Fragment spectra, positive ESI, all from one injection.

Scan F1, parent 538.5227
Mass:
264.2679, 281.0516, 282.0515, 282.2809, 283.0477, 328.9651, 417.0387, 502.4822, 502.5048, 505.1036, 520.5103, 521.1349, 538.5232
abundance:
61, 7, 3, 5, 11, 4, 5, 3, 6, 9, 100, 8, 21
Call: A weak lead: Cer 34:1;O2, C34H67NO3, [M+H]+. This scan alone may not settle the call. tR 414 s.
Fragment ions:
- 264.2679 = C18H34N+
- 520.5103 = C34H66NO2+ (loss of H2O)
- 538.5232 = precursor

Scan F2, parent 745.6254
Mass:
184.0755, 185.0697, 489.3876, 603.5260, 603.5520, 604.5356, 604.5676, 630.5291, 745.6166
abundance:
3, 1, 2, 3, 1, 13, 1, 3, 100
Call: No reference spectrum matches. Candidate ion formulas, none certain: C42H86N2O6P+, score 0.08. tR 590 s.

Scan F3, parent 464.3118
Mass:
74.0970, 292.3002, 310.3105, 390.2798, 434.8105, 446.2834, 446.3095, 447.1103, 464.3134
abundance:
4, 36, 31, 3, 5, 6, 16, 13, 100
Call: Ion formula probably C23H47NO6P+. This scan alone may not settle the call. tR 539 s.
Fragment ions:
- 74.0970 = C4H12N+
- 292.3002 = C20H38N+ (loss of C3H9O6P)
- 310.3105 = C20H40NO+ (loss of C3H7O5P)
- 464.3134 = precursor

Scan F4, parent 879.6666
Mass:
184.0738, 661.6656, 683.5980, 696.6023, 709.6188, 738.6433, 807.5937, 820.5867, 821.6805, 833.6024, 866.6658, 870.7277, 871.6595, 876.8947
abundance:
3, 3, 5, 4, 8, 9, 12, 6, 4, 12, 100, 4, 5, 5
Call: Ion formula probably C50H96KO9+. This ion alone may not settle the call. tR 528 s.

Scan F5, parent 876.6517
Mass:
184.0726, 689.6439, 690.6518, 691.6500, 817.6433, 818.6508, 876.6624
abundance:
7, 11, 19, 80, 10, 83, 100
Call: Ion formula probably C48H93NO10P+. What was isolated is the M+2 isotope of that ion. tR 484 s.

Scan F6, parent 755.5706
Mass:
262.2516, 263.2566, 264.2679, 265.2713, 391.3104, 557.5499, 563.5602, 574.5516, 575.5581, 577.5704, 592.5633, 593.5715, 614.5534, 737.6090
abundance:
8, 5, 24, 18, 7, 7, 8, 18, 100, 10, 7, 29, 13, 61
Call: Ion formula probably C42H80N2O7P+. tR 427 s.
Fragment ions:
- 262.2516 = C18H32N+
- 264.2679 = C18H34N+
- 574.5516 = C38H72NO2+ (loss of C4H8NO5P)
- 592.5633 = C38H74NO3+ (loss of C4H6NO4P)

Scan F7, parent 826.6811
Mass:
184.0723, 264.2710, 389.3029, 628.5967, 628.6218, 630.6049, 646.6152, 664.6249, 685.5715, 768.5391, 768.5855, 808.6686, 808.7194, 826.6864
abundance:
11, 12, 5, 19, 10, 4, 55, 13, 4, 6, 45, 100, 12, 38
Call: C48H92NO9+; most likely C48H91NO9 as [M+H]+. No structure assigned. This scan alone may not settle the call. tR 400 s.
Fragment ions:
- 184.0723 = C9H12O4+•
- 389.3029 = C25H41O3+
- 628.6218 = C39H82NO4+ (loss of C9H10O5)
- 646.6152 = C42H80NO3+ (loss of C6H12O6)
- 664.6249 = C42H82NO4+ (loss of C6H10O5)
- 808.6686 = C48H90NO8+ (loss of H2O)

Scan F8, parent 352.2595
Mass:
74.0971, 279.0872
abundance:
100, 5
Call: Ion formula probably C19H34N3O3+. tR 668 s.
Fragment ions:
- 74.0971 = C4H12N+

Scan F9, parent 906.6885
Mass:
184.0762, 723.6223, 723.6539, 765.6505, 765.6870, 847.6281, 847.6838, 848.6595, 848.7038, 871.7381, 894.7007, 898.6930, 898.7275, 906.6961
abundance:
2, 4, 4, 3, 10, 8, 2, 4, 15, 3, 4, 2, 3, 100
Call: Ion formula probably C53H97NO8P+. This scan alone may not settle the call. tR 543 s.
Fragment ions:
- 184.0762 = C12H10NO+
- 765.6505 = C47H90O5P+ (loss of C6H7NO3)
- 765.6870 = C48H94O4P+ (loss of C5H3NO4)
- 848.6595 = C51H93O7P+•
- 906.6961 = precursor

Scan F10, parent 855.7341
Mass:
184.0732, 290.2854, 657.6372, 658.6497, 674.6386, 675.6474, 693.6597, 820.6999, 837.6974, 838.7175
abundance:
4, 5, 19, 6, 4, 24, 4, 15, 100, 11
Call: Ion formula probably C50H99N2O8+. This ion alone may not settle the call. tR 503 s.

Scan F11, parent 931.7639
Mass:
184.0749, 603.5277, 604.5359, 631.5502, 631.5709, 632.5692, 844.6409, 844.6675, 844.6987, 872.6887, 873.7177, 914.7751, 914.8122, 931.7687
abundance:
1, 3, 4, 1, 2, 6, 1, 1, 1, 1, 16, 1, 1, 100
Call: Ion formula probably C60H100NO6+. What was isolated is the M+1 isotope of that ion. tR 692 s.

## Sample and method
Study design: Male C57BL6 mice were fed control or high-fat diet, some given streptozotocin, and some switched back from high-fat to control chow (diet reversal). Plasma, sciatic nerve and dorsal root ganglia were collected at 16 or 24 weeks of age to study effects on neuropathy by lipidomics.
Sample: run type: pooled QC
Project: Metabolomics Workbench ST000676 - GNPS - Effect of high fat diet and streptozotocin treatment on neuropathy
